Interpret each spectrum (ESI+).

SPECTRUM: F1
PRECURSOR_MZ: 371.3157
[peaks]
55.0552 18 <C4H7+>
67.0551 49 <C5H7+>
69.0707 22 <C5H9+>
72.0452 26
73.0476 20
79.0549 16 <C6H7+>
81.0706 100 <C6H9+>
83.0863 19 <C6H11+>
88.0222 43
91.0585 28
93.0704 19 <C7H9+>
95.0861 92 <C7H11+>
109.1016 43 <C8H13+>
123.1169 18 <C9H15+>
285.0100 20
317.2851 16 <C22H37O+>
335.2947 85 <C22H39O2+>
355.0700 15
$$$$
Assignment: C22H43O4+; most likely C22H42O4 as [M+H]+. No structure assigned. Collision energy 27.5.

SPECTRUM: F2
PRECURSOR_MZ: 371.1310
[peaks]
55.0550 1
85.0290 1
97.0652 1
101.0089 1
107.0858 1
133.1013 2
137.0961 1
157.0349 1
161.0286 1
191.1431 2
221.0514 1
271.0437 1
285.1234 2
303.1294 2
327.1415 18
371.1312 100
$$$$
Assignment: Precursor loses CO2 to 327.1415. Small ions: 137.0961 C9H13O+, 133.1013 C10H13+, 107.0858 C8H11+. Collision energy 27.5.

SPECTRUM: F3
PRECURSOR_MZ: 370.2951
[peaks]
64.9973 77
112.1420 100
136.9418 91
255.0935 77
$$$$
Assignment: Tentative composition C21H40NO4+. Some main peaks are unassigned, so the spectrum may be mixed. Collision energy 27.5.

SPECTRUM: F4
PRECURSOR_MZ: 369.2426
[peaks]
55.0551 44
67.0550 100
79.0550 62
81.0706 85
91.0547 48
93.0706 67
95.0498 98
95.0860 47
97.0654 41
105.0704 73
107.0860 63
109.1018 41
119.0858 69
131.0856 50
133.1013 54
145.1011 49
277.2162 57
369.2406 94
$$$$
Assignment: Small ions: 145.1011 C11H13+, 133.1013 C10H13+, 131.0856 C10H11+, 119.0858 C9H11+, 109.1018 C8H13+, 107.0860 C8H11+, 105.0704 C8H9+, 97.0654 C6H9O+, 95.0860 C7H11+, 95.0498 C6H7O+, 93.0706 C7H9+, 91.0547 C7H7+, 81.0706 C6H9+, 79.0550 C6H7+. Commonly read as 91.0547 (benzyl or tropylium), though other structures fit. Collision energy 27.5.

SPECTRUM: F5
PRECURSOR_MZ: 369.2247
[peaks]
55.0550 2 <C4H7+>
67.0549 2 <C5H7+>
79.0548 1 <C6H7+>
81.0705 1 <C6H9+>
91.0548 1 <C7H7+>
93.0703 1 <C7H9+>
97.0653 1 <C6H9O+>
105.0702 1 <C8H9+>
114.0915 1
123.0076 2
132.1020 2
141.0184 1 <C6H5O4+>
169.0133 2
251.1253 1 <C12H20NaO4+>
307.2242 5
323.2189 5
351.2091 3
369.2247 100 <C18H34NaO6+ (precursor)>
$$$$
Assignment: Tentative composition C18H34NaO6+. Collision energy 27.5.

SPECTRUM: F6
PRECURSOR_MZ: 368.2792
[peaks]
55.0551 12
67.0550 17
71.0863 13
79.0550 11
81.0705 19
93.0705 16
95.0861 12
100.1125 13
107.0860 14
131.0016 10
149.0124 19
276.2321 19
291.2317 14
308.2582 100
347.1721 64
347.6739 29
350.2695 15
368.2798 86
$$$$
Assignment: The ion is C21H38NO4+. Collision energy 27.5.

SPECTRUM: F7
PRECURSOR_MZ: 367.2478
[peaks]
55.0188 27 <C3H3O+>
55.0551 29 <C4H7+>
67.0551 44 <C5H7+>
69.0707 31 <C5H9+>
79.0549 56 <C6H7+>
81.0706 44 <C6H9+>
91.0548 40 <C7H7+>
93.0704 40 <C7H9+>
95.0862 25 <C7H11+>
97.0653 40 <C6H9O+>
105.0704 41 <C8H9+>
107.0495 23 <C7H7O+>
107.0859 58 <C8H11+>
119.0859 25 <C9H11+>
145.1013 32 <C11H13+>
149.0963 42 <C10H13O+>
275.2006 100 <C18H27O2+>
349.2371 50
$$$$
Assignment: Tentatively the lipid MG 18:4;O (C21H34O5, [M+H]+). Collision energy 27.5.

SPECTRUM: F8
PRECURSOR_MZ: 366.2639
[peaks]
55.0551 14 <C4H7+>
60.0452 14 <C2H6NO+>
67.0551 18 <C5H7+>
69.0707 17 <C5H9+>
79.0549 20 <C6H7+>
80.0502 24 <C5H6N+>
81.0706 20 <C6H9+>
91.0548 19 <C7H7+>
93.0704 18 <C7H9+>
105.0703 17 <C8H9+>
107.0859 22 <C8H11+>
119.0859 18 <C9H11+>
133.1014 15 <C10H13+>
236.1642 15
289.2162 21 <C19H29O2+>
306.2426 62
348.2523 13
366.2642 100 <C21H36NO4+ (precursor)>
$$$$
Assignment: The ion is C21H36NO4+. Collision energy 27.5.

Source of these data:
Source given for the study: Boehmeria nivea
Acquired on: Q Exactive
Data set: Reference metabolome of Boehmeria nivea, several tissues, redundant spectra removed
